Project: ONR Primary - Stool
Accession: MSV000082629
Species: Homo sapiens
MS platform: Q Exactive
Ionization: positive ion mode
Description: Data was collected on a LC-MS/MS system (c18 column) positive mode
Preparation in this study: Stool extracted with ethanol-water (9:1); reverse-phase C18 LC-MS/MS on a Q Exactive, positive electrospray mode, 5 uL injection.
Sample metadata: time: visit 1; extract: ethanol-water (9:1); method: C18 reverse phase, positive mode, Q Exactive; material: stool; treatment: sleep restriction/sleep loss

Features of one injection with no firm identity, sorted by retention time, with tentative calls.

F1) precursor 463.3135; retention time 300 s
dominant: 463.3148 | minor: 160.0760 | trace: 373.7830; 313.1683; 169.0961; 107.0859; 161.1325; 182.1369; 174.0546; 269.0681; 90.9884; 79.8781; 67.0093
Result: By mass alone: 161.1325 C12H17+, 107.0859 C8H11+.

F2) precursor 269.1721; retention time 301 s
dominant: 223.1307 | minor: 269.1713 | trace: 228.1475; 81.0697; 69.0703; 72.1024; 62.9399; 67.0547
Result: Mass differences fit C2H6O to 223.1307. By mass alone: 69.0703 C5H9+. Formula candidates: C13H26NaO4+ (score 0.12, explains 69%).

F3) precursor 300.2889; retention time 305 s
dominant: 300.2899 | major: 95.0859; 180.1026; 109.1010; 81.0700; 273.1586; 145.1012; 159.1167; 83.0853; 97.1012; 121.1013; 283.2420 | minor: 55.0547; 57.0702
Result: Tentative composition C18H38NO2+. Confidence 0.75.
Peaks: 55.0547 C4H7+; 57.0702 C4H9+; 81.0700 C6H9+; 83.0853 C6H11+; 95.0859 C7H11+; 97.1012 C7H13+; 109.1010 C8H13+; 121.1013 C9H13+; 300.2899 precursor

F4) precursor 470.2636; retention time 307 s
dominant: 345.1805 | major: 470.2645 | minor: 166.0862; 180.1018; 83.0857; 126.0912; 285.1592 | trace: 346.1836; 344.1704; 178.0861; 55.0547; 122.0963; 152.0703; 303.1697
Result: By mass alone: 152.0703 C8H10NO2+, 126.0912 C7H12NO+, 122.0963 C8H12N+, 83.0857 C6H11+, 55.0547 C4H7+. Formula candidates: C26H36N3O5+ (score 0.33, explains 84%).

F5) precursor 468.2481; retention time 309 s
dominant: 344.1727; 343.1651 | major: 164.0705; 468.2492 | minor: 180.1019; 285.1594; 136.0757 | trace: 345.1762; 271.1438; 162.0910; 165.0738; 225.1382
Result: Formula candidates: C26H34N3O5+ (score 0.77, explains 93%). The first would be C26H33N3O5 as [M+H]+. Under C26H34N3O5+: main product ions: 343.1651 C19H23N2O4+, 285.1594 C17H21N2O2+, 180.1019 C10H14NO2+, 164.0705 C9H10NO2+, 136.0757 C8H10NO+.

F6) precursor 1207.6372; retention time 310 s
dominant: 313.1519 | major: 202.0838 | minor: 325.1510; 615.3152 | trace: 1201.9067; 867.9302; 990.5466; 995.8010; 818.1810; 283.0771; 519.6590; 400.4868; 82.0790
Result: Tentative composition C66H88N8NaO12+. Confidence 0.58.
Ranked candidates for C33H44N4O6 [2M+Na]+: 30% Urobilinogen, CCC1=C(C)C(Cc2[nH]c(Cc3[nH]c(CC4NC(=O)C(C)=C4CC)c(C)c3CCC(=O)O)c(CCC(=O)O)c2C)NC1=O; 70% something else
Peaks: 283.0771 C8H15N2O9+

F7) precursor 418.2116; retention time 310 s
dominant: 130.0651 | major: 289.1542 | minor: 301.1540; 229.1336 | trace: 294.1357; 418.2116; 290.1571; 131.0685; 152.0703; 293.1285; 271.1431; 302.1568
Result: C25H28N3O3+; most likely C25H27N3O3 as [M+H]+. No structure assigned. Confidence 0.89.
Peaks: 130.0651 C9H8N+; 229.1336 C14H17N2O+; 289.1542 C16H21N2O3+; 301.1540 C17H21N2O3+; 418.2116 precursor

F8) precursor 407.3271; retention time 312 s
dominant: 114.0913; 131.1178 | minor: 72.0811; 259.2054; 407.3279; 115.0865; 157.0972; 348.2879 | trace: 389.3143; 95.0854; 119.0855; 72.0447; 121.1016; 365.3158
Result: C24H43N2O3+; most likely C24H42N2O3 as [M+H]+. No structure assigned. Confidence 0.72.
Peaks: 72.0447 C3H6NO+; 72.0811 C4H10N+; 95.0854 C7H11+; 114.0913 C6H12NO+; 115.0865 C5H11N2O+; 119.0855 C9H11+; 121.1016 C9H13+; 131.1178 C6H15N2O+; 157.0972 C7H13N2O2+; 259.2054 C18H27O+; 365.3158 C22H41N2O2+ (loss of C2H2O); 407.3279 precursor

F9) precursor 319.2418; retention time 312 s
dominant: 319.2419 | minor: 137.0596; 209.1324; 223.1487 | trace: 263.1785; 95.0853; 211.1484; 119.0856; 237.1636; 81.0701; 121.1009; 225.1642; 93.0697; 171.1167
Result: Tentative composition C24H31+. This ion alone may not settle the call. Confidence 0.80.
Peaks: 81.0701 C6H9+; 93.0697 C7H9+; 95.0853 C7H11+; 119.0856 C9H11+; 121.1009 C9H13+; 171.1167 C13H15+; 209.1324 C16H17+; 211.1484 C16H19+; 223.1487 C17H19+ (loss of C7H12); 225.1642 C17H21+ (loss of C7H10); 237.1636 C18H21+ (loss of C6H10); 263.1785 C20H23+ (loss of C4H8); 319.2419 precursor

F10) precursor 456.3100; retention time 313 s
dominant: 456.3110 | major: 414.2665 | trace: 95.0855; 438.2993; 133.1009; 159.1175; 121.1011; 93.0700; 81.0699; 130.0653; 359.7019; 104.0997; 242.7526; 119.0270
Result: Tentative composition C28H42NO4+. Confidence 0.72.
Peaks: 81.0699 C6H9+; 93.0700 C7H9+; 95.0855 C7H11+; 121.1011 C9H13+; 130.0653 C9H8N+; 133.1009 C10H13+; 159.1175 C12H15+; 438.2993 C28H40NO3+ (loss of H2O); 456.3110 precursor

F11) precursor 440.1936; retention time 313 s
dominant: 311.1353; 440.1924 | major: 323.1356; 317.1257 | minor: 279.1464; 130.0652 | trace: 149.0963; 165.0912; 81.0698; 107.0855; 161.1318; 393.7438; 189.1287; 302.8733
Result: C25H27N3NaO3+; most likely C25H27N3O3 as [M+Na]+. No structure assigned. This ion alone may not settle the call. Confidence 0.72.
Peaks: 81.0698 C6H9+; 107.0855 C8H11+; 130.0652 C9H8N+; 149.0963 C10H13O+; 161.1318 C12H17+; 165.0912 C10H13O2+; 279.1464 C16H20N2NaO+; 311.1353 C16H20N2NaO3+; 317.1257 C18H18N2NaO2+; 323.1356 C17H20N2NaO3+; 440.1924 precursor

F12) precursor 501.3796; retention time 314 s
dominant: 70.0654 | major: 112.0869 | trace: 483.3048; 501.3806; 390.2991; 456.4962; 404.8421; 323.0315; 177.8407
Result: By mass alone: 112.0869 C5H10N3+, 70.0654 C4H8N+. Commonly read as 70.0654 (proline immonium), though other structures fit. Formula candidates: C29H49N4O3+ (score 0.43, explains 65%).

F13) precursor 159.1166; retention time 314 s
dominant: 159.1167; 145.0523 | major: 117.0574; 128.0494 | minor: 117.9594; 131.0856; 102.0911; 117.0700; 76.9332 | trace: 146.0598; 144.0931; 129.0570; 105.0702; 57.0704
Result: Ion formula C12H15+; adduct and structure open. A better scan would help confirm this. Some main peaks are unassigned, so the spectrum may be mixed.

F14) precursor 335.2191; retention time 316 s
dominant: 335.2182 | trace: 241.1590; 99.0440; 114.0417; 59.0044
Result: Tentative composition C18H32NaO4+.

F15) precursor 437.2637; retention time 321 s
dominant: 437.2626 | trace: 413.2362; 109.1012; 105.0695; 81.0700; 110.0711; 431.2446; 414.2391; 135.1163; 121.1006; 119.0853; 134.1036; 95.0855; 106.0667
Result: By mass alone: 135.1163 C10H15+, 121.1006 C9H13+, 119.0853 C9H11+, 110.0711 C5H8N3+, 109.1012 C8H13+, 105.0695 C8H9+, 95.0855 C7H11+, 81.0700 C6H9+. Commonly read as 110.0711 (histidine immonium), though other structures fit.

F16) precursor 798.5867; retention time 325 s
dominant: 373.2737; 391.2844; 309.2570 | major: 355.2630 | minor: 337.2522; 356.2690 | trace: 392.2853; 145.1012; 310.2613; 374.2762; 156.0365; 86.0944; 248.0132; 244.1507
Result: [2M+NH4]+ of C24H38O4; probably 12-Ketolithocholic acid, CC(CCC(=O)O)C1CCC2C3CCC4CC(O)CCC4(C)C3CC(=O)C12C or a near isomer. This ion alone may not settle the call. Confidence 0.71.
Peaks: 145.1012 C11H13+; 309.2570 C23H33+; 337.2522 C24H33O+; 355.2630 C24H35O2+; 373.2737 C24H37O3+; 391.2844 C24H39O4+

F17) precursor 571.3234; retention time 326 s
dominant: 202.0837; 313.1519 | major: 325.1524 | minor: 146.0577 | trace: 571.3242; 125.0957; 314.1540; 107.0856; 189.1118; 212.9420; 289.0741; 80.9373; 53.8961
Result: By mass alone: 125.0957 C8H13O+, 107.0856 C8H11+.

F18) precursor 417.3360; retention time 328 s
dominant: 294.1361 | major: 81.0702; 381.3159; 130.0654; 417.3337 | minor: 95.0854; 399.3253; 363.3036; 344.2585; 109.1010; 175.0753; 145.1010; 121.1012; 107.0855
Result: Ion formula C27H45O3+; adduct and structure open. Confidence 1.00.
Ranked candidates for C27H44O3 [M+H]+: 30% Secalciferol, C=C1CCC(O)CC1=CC=C1CCCC2(C)C1CCC2C(C)CCC(O)C(C)(C)O; 10% Calcitriol, C=C1C(=CC=C2CCCC3(C)C2CCC3C(C)CCCC(C)(C)O)CC(O)CC1O; 6% 7-keto-25-hydroxycholesterol, CC(CCCC(C)(C)O)C1CCC2C3C(=O)C=C4CC(O)CCC4(C)C3CCC12C; 54% something else
Peaks: 81.0702 C6H9+; 95.0854 C7H11+; 107.0855 C8H11+; 109.1010 C8H13+; 121.1012 C9H13+; 145.1010 C11H13+; 175.0753 C11H11O2+; 363.3036 C27H39+ (loss of 3 H2O); 381.3159 C27H41O+ (loss of 2 H2O); 399.3253 C27H43O2+ (loss of H2O); 417.3337 precursor

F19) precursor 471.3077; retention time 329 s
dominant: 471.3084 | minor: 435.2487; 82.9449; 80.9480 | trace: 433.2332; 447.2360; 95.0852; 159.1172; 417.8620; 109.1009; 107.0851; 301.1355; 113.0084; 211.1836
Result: Ion formula C27H44NaO5+; adduct and structure open. This ion alone may not settle the call.

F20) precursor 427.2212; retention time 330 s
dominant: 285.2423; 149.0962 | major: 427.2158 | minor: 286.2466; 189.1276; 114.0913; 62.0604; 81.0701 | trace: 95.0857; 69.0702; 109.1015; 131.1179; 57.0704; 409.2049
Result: By mass alone: 149.0962 C10H13O+, 131.1179 C6H15N2O+, 114.0913 C6H12NO+, 109.1015 C8H13+, 95.0857 C7H11+, 81.0701 C6H9+, 69.0702 C5H9+, 62.0604 C2H8NO+, 57.0704 C4H9+.

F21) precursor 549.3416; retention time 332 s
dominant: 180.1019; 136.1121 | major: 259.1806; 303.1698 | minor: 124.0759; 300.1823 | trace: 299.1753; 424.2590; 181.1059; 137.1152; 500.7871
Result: By mass alone: 136.1121 C9H14N+, 124.0759 C7H10NO+.

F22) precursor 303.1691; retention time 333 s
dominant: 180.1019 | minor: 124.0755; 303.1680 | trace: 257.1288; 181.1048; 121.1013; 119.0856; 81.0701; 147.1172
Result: Tentative composition C17H23N2O3+. Confidence 0.53.
Peaks: 124.0755 C7H10NO+; 180.1019 C10H14NO2+; 257.1288 C15H17N2O2+ (loss of C2H6O); 303.1680 precursor

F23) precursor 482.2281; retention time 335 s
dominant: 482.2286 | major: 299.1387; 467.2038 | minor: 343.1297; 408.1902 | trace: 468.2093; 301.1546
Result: Formula candidates: C26H32N3O6+ (score 0.57, explains 91%). The first would be C26H31N3O6 as [M+H]+. Under C26H32N3O6+: fragment formulas: 408.1902 C23H26N3O4+, 343.1297 C18H19N2O5+, 301.1546 C17H21N2O3+, 299.1387 C17H19N2O3+.

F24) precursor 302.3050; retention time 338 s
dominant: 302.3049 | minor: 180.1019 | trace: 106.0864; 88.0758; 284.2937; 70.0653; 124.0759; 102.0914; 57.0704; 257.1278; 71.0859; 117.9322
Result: Ion formula C18H40NO2+; adduct and structure open. Class: Fatty Acyls. Confidence 1.00.
Peaks: 57.0704 C4H9+; 71.0859 C5H11+; 284.2937 C18H38NO+ (loss of H2O); 302.3049 precursor

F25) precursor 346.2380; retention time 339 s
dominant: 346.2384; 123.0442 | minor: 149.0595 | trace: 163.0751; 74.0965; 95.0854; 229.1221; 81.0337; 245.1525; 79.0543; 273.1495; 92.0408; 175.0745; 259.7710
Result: Tentative composition C21H32NO3+. Confidence 0.55.
Peaks: 74.0965 C4H12N+; 79.0543 C6H7+; 81.0337 C5H5O+; 95.0854 C7H11+; 123.0442 C7H7O2+; 149.0595 C9H9O2+; 163.0751 C10H11O2+; 175.0745 C11H11O2+; 229.1221 C15H17O2+; 245.1525 C16H21O2+; 346.2384 precursor

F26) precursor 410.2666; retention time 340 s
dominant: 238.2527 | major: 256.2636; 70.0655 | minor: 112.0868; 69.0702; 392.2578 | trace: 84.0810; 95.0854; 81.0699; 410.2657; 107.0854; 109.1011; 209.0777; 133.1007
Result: Likely the lipid LPE O-14:1 (C19H40NO6P, [M+H]+). Confidence 0.74.
Peaks: 69.0702 C5H9+; 70.0655 C4H8N+; 81.0699 C6H9+; 84.0810 C5H10N+; 95.0854 C7H11+; 107.0854 C8H11+; 109.1011 C8H13+; 133.1007 C10H13+; 238.2527 C16H32N+; 256.2636 C16H34NO+; 410.2657 precursor

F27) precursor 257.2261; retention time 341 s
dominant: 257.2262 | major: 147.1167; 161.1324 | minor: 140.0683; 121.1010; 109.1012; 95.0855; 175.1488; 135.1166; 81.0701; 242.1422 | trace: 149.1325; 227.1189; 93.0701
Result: By mass alone: 161.1324 C12H17+, 149.1325 C11H17+, 147.1167 C11H15+, 135.1166 C10H15+, 121.1010 C9H13+, 109.1012 C8H13+, 95.0855 C7H11+, 93.0701 C7H9+, 81.0701 C6H9+.

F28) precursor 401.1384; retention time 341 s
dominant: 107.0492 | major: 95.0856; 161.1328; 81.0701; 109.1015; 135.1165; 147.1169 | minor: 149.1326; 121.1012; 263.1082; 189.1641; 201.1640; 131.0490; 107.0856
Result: Formula candidates: C25H21O5+ (score 0.60, explains 91%); C19H27Cl2N2O3+ (score 0.16, explains 100%). Under C25H21O5+: fragment formulas: 131.0490 C9H7O+, 121.1012 C9H13+, 107.0856 C8H11+, 107.0492 C7H7O+, 95.0856 C7H11+, 81.0701 C6H9+.

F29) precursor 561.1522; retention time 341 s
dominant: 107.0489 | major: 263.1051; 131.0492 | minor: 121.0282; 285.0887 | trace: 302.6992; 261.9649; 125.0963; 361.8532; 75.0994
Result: By mass alone: 125.0963 C8H13O+, 107.0489 C7H7O+. Formula candidates: C32H26NaO8+ (score 0.09, explains 76%).
